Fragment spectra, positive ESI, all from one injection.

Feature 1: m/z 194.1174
84.057 <1>,
85.060 <2>,
95.060 <1>,
107.049 <2> "C7H7O+",
127.039 <1>,
130.016 <2>,
134.096 <1>,
135.044 <34> "C8H7O2+",
148.050 <4>,
148.075 <4> "C9H10NO+",
148.112 <2> "C10H14N+",
149.071 <2>,
150.091 <1>,
166.085 <2> "C9H12NO2+",
176.034 <1>,
176.069 <5>,
176.106 <6> "C11H14NO+",
194.117 <100> "precursor"
Assignment: Likely formula C11H15NO2 ([M+H]+, ion C11H16NO2+). Confidence 0.83. Eluted at 1.0 min.
Ranked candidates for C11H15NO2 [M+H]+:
2-phenyl-2-(propylamino)acetic acid, CCCNC(C(=O)O)c1ccccc1, p=0.13
2-phenyl-2-(trimethylazaniumyl)acetate, C[N+](C)(C)C(C(=O)[O-])c1ccccc1, p=0.07
not listed, p=0.80

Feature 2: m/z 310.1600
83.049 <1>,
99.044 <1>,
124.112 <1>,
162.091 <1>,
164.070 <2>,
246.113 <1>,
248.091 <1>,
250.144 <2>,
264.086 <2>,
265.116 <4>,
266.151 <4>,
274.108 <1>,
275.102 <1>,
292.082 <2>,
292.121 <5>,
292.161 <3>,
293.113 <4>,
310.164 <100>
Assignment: Low-mass fragments fit 124.112 C8H14N+, 99.044 C5H7O2+, 83.049 C5H7O+. Eluted at 1.1 min.

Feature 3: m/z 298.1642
98.060 <2> "C5H8NO+",
153.055 <2> "C8H9O3+",
192.101 <2> "C11H14NO2+",
210.112 <2> "C11H16NO3+",
234.112 <2> "C13H16NO3+",
238.106 <3> "C12H16NO4+",
238.141 <2>,
252.122 <5> "C13H18NO4+",
252.159 <2> "C14H22NO3+",
253.118 <2>,
256.117 <2> "C12H18NO5+",
262.070 <2>,
262.104 <2>,
280.079 <4>,
280.119 <5>,
280.155 <3>,
281.114 <2>,
298.164 <100> "precursor"
Assignment: Ion formula C15H24NO5+; adduct and structure open. Confidence 0.91. Eluted at 0.9 min.

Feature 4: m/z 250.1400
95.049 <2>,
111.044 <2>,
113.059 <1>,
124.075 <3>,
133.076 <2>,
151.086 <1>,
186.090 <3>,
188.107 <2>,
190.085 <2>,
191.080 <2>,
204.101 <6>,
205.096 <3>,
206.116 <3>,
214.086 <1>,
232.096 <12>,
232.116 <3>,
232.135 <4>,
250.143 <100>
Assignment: Low-mass fragments fit 124.075 C7H10NO+, 113.059 C6H9O2+, 111.044 C6H7O2+, 95.049 C6H7O+. Eluted at 1.1 min.

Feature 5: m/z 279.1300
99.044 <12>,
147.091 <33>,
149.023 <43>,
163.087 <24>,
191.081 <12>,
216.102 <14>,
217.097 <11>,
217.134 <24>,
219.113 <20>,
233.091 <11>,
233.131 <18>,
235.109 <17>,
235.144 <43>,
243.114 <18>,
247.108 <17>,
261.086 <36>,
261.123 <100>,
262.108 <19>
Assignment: Low-mass fragments fit 99.044 C5H7O2+. Eluted at 1.0 min.

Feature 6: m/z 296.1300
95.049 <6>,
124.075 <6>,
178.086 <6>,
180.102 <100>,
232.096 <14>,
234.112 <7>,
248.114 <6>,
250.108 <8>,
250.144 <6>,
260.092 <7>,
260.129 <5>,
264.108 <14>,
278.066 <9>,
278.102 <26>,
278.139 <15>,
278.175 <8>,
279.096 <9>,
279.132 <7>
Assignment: Low-mass fragments fit 124.075 C7H10NO+, 95.049 C6H7O+. Formula candidates: C15H22NO3S+ (score 0.12, explains 43%). Eluted at 1.1 min.

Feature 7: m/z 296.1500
180.102 <100> "C10H14NO2+",
194.103 <11> "C7H16NO5+",
206.117 <9> "C12H16NO2+",
232.096 <14> "C13H14NO3+",
236.092 <8> "C12H14NO4+",
236.127 <9> "C13H18NO3+",
248.113 <27>,
250.108 <12> "C13H16NO4+",
251.102 <8>,
260.091 <14>,
260.128 <11> "C15H18NO3+",
264.107 <19>,
278.067 <10>,
278.102 <36>,
278.140 <20>,
278.175 <13>,
279.096 <12>,
279.132 <9>
Assignment: Best ion formula, uncertain: C15H22NO5+. Confidence 0.69. Eluted at 1.1 min.

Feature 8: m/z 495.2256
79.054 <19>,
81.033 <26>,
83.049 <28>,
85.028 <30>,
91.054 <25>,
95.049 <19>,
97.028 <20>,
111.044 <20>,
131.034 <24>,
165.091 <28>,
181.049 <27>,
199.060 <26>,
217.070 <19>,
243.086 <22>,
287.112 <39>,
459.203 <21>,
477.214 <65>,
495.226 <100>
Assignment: Precursor loses H2O to 477.214, 2 H2O to 459.203. Formula candidates: C22H39O10S+ (score 0.89, explains 100%). If C22H39O10S+: peaks explained: 477.214 C22H37O9S+, 459.203 C22H35O8S+, 287.112 C13H19O7+, 243.086 C11H15O6+, 217.070 C9H13O6+, 199.060 C9H11O5+, 181.049 C9H9O4+, 165.091 C10H13O2+, 131.034 C5H7O4+, 111.044 C6H7O2+, 97.028 C5H5O2+, 95.049 C6H7O+, 91.054 C7H7+, 85.028 C4H5O2+, 83.049 C5H7O+, 81.033 C5H5O+, 79.054 C6H7+. Eluted at 0.9 min.

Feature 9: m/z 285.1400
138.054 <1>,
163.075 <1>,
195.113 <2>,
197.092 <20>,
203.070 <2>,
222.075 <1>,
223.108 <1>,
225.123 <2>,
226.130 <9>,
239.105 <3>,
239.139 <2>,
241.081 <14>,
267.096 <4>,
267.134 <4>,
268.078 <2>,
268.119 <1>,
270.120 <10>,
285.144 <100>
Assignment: Not annotated. Eluted at 1.1 min.

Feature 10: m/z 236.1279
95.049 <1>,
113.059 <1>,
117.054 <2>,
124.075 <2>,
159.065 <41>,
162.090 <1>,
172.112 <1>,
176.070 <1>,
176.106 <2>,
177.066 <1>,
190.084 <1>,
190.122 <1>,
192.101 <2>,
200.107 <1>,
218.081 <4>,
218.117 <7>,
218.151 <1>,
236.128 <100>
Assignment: Best ion formula, uncertain: C13H18NO3+. Eluted at 1.2 min.

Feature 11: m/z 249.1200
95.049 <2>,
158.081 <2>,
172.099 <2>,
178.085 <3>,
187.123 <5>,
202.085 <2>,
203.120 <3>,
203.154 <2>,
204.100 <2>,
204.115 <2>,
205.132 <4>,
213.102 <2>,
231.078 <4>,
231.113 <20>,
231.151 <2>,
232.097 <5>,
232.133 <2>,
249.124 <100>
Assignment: Low-mass fragments fit 158.081 C7H12NO3+, 95.049 C6H7O+. Eluted at 0.9 min.

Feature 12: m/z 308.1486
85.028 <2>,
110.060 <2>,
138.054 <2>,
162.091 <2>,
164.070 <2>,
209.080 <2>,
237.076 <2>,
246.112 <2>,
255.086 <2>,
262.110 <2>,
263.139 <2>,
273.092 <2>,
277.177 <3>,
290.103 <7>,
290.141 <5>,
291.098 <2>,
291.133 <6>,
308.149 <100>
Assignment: Best ion formula, uncertain: C16H22NO5+. The call may need more than this one scan. Eluted at 1.0 min.

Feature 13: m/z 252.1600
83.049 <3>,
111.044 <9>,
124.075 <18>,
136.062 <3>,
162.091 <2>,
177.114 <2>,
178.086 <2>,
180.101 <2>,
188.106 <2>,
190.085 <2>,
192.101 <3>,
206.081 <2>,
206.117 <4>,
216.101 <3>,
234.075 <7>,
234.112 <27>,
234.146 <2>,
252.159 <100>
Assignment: Best ion formula, uncertain: C14H22NO3+. Eluted at 1.0 min.

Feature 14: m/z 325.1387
110.060 <3> "C6H8NO+",
111.044 <2> "C6H7O2+",
152.070 <3> "C8H10NO2+",
261.121 <3>,
262.108 <3> "C14H16NO4+",
263.102 <3> "C13H15N2O4+",
263.138 <3> "C14H19N2O3+",
265.119 <3>,
279.096 <5> "C13H15N2O5+",
279.133 <4> "C14H19N2O4+",
289.079 <4>,
289.117 <7> "C15H17N2O4+",
290.103 <3> "C15H16NO5+",
307.091 <12>,
307.128 <23> "C15H19N2O5+",
307.165 <5>,
308.115 <6>,
325.140 <100> "precursor"
Assignment: Likely formula C15H20N2O6 ([M+H]+, ion C15H21N2O6+). Confidence 0.76. Eluted at 1.0 min.

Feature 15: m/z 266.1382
124.075 <1> "C7H10NO+",
167.081 <1>,
178.086 <2> "C10H12NO2+",
180.102 <1> "C10H14NO2+",
192.102 <1> "C11H14NO2+",
202.085 <2> "C12H12NO2+",
204.100 <2>,
206.081 <1> "C11H12NO3+",
206.117 <3> "C12H16NO2+",
220.098 <3>,
220.132 <2> "C13H18NO2+",
222.109 <2>,
230.081 <1>,
230.117 <2> "C14H16NO2+",
248.089 <8>,
248.128 <8> "C14H18NO3+",
249.123 <2>,
266.138 <100> "precursor"
Assignment: Ion formula C14H20NO4+; adduct and structure open. Confidence 0.99. Eluted at 1.0 min.

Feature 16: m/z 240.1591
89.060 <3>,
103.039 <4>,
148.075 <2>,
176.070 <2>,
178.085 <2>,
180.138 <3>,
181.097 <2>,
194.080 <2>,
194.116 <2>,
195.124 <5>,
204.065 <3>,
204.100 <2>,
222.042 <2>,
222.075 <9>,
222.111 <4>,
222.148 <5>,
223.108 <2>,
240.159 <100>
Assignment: Ion formula C13H22NO3+; adduct and structure open. A better scan would help confirm this. Eluted at 1.2 min.

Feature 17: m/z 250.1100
124.076 <1> "C7H10NO+",
126.054 <1> "C6H8NO2+",
138.055 <1> "C7H8NO2+",
140.070 <1> "C7H10NO2+",
158.096 <1> "C11H12N+",
160.112 <1> "C11H14N+",
164.070 <1> "C9H10NO2+",
186.091 <1> "C12H12NO+",
188.106 <1> "C12H14NO+",
189.979 <4>,
190.085 <1> "C11H12NO2+",
204.102 <4> "C12H14NO2+",
206.116 <2> "C12H16NO2+",
232.079 <2>,
232.100 <6>,
232.116 <2>,
232.134 <2>,
250.107 <100> "precursor"
Assignment: Best ion formula, uncertain: C13H16NO4+. Confidence 0.74. Eluted at 0.9 min.

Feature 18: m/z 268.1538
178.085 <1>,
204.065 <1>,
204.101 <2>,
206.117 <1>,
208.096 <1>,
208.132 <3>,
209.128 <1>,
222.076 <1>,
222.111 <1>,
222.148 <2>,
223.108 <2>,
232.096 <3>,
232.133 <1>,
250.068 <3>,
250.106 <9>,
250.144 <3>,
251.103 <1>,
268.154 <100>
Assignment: Ion formula C14H22NO4+; adduct and structure open. Eluted at 1.1 min.

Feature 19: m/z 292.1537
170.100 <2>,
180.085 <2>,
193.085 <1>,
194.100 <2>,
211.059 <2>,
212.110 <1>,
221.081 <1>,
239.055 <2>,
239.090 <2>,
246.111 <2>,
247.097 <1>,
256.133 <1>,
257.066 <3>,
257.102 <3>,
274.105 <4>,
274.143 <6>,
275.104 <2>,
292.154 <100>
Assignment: Ion formula C16H22NO4+; adduct and structure open. Eluted at 1.2 min.

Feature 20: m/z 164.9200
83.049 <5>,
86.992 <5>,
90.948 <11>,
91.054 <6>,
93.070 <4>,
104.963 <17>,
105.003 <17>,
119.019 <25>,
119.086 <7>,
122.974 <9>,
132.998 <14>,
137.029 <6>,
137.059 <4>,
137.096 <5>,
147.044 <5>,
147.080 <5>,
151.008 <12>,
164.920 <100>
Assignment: No annotation. Eluted at 0.8 min.

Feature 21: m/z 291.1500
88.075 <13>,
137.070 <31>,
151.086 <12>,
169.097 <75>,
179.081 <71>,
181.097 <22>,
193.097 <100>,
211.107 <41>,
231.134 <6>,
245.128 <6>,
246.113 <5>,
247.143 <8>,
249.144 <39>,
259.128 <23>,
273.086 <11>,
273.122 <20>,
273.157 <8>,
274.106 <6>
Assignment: Low-mass fragments fit 169.097 C8H13N2O2+, 88.075 C4H10NO+. Eluted at 1.1 min.

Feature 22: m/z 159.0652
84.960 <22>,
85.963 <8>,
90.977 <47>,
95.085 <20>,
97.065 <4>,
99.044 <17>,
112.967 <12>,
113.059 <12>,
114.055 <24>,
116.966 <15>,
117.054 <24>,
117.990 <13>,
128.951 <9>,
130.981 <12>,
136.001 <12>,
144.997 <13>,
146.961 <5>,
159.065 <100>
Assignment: Ion formula C7H11O4+; adduct and structure open. A better scan would help confirm this. Eluted at 0.8 min.

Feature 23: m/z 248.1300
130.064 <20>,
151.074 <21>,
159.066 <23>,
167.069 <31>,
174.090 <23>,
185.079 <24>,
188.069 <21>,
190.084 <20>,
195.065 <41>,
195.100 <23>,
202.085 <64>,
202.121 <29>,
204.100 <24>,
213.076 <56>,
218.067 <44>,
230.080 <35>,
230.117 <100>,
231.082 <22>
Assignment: Reads as calcium adduct ion (CaC11H23NONa+). Confidence 0.53. Eluted at 1.1 min.

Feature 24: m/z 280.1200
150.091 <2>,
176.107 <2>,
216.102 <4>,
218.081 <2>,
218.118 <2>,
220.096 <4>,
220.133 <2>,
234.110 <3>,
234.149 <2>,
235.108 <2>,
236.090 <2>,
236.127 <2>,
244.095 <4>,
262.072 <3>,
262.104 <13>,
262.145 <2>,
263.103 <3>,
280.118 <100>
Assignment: Best ion formula, uncertain: C14H18NO5+. Eluted at 0.9 min.

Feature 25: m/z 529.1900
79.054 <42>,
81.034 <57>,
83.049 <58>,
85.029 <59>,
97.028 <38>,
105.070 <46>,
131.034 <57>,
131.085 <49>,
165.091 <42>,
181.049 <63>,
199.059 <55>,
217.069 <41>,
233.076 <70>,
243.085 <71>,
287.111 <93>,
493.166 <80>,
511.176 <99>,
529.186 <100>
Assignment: Low-mass fragments fit 165.091 C10H13O2+, 131.085 C10H11+, 105.070 C8H9+, 97.028 C5H5O2+, 85.029 C4H5O2+, 83.049 C5H7O+, 81.034 C5H5O+, 79.054 C6H7+. Formula candidates: C22H34NaO13+ (score 0.36, explains 94%). Eluted at 1.2 min.
